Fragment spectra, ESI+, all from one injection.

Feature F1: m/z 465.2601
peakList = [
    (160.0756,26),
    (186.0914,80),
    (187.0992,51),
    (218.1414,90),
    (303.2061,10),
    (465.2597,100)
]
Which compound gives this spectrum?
Candidate ion formulas, none certain: C24H37N2O7+ (score 0.44, explains 92%). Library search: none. CE 27.5.

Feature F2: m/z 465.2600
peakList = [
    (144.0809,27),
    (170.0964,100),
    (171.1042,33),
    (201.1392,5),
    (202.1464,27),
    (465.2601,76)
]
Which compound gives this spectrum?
Low-mass fragments fit 170.0964 C12H12N+, 144.0809 C10H10N+. Candidate ion formulas, none certain: C24H37N2O7+ (score 0.57, explains 100%). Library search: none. CE 27.5.

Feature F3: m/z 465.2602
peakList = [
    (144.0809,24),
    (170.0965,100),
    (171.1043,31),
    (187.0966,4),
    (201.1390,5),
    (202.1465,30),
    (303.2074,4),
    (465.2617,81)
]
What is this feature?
Low-mass fragments fit 170.0965 C12H12N+, 144.0809 C10H10N+. Candidate ion formulas, none certain: C24H37N2O7+ (score 0.48, explains 100%). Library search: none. CE 27.5.

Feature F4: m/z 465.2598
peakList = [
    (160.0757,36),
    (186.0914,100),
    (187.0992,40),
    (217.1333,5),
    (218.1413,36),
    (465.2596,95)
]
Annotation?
Candidate ion formulas, none certain: C24H37N2O7+ (score 0.57, explains 94%). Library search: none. CE 27.5.

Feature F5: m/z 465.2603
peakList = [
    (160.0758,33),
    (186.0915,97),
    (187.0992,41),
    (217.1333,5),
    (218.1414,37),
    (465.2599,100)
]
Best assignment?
Candidate ion formulas, none certain: C24H37N2O7+ (score 0.28, explains 100%). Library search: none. CE 27.5.

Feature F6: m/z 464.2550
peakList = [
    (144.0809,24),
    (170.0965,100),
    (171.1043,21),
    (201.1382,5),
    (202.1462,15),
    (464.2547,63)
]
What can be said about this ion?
Best ion formula, uncertain: C27H34N3O4+. CE 27.5.

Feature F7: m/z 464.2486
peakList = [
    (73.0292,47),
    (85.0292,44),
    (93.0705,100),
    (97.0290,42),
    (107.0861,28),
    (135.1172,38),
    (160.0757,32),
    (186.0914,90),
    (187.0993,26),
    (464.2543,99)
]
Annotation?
Low-mass fragments fit 135.1172 C10H15+, 107.0861 C8H11+, 97.0290 C5H5O2+, 93.0705 C7H9+. No confident formula. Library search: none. CE 27.5.

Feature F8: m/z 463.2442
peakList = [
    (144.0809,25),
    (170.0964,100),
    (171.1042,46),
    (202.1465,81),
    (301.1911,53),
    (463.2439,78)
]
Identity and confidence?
Mass differences fit C6H10O5 to 301.1911. Low-mass fragments fit 170.0964 C12H12N+, 144.0809 C10H10N+. Candidate ion formulas, none certain: C24H35N2O7+ (score 0.59, explains 100%). Top candidate: [M+H]+ of C24H34N2O7. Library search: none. CE 27.5.

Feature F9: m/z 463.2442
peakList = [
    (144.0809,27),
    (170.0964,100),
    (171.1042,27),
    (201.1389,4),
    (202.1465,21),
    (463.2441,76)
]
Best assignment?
Low-mass fragments fit 170.0964 C12H12N+, 144.0809 C10H10N+. Candidate ion formulas, none certain: C24H35N2O7+ (score 0.84, explains 100%). Top candidate: [M+H]+ of C24H34N2O7. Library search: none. CE 27.5.

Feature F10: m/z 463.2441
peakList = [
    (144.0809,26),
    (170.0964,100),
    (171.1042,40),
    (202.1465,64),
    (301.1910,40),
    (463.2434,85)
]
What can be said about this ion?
Mass differences fit C6H10O5 to 301.1910. Low-mass fragments fit 170.0964 C12H12N+, 144.0809 C10H10N+. Candidate ion formulas, none certain: C24H35N2O7+ (score 0.59, explains 100%). Top candidate: [M+H]+ of C24H34N2O7. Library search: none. CE 27.5.

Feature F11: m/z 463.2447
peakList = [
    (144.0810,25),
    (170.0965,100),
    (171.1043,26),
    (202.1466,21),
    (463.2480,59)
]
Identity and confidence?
Low-mass fragments fit 170.0965 C12H12N+, 144.0810 C10H10N+. Candidate ion formulas, none certain: C24H35N2O7+ (score 0.20, explains 96%). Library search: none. CE 27.5.

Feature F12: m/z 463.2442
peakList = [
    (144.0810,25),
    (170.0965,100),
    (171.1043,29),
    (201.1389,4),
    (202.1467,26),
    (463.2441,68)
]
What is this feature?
Low-mass fragments fit 170.0965 C12H12N+, 144.0810 C10H10N+. Candidate ion formulas, none certain: C24H35N2O7+ (score 0.59, explains 100%). Top candidate: [M+H]+ of C24H34N2O7. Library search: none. CE 27.5.

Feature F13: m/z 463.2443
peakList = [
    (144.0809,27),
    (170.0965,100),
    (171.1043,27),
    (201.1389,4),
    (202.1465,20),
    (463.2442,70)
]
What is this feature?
Low-mass fragments fit 170.0965 C12H12N+, 144.0809 C10H10N+. Candidate ion formulas, none certain: C24H35N2O7+ (score 0.59, explains 100%). Top candidate: [M+H]+ of C24H34N2O7. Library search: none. CE 27.5.

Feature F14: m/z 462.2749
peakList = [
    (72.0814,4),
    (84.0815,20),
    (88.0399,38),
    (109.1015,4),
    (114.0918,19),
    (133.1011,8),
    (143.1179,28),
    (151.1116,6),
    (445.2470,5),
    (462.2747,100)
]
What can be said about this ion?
Low-mass fragments fit 143.1179 C7H15N2O+, 133.1011 C10H13+, 114.0918 C6H12NO+, 88.0399 C3H6NO2+, 84.0815 C5H10N+. Often a marker: 84.0815 (lysine or pipecolate immonium); isomers are possible. Candidate ion formulas, none certain: C28H36N3O3+ (score 0.89, explains 83%). Top candidate: [M+H]+ of C28H35N3O3. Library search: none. CE 27.5.

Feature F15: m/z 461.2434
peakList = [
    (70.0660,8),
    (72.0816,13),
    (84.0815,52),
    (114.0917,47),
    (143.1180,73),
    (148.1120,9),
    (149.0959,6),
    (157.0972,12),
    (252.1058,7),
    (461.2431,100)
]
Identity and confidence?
Low-mass fragments fit 157.0972 C7H13N2O2+, 148.1120 C10H14N+, 143.1180 C7H15N2O+, 114.0917 C6H12NO+, 84.0815 C5H10N+. Often a marker: 84.0815 (lysine or pipecolate immonium); isomers are possible. Candidate ion formulas, none certain: C20H37N4O6S+ (score 0.36, explains 90%). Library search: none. CE 27.5.

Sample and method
Study organism: Selaginella moellendorffii
MS platform: Q Exactive
Study: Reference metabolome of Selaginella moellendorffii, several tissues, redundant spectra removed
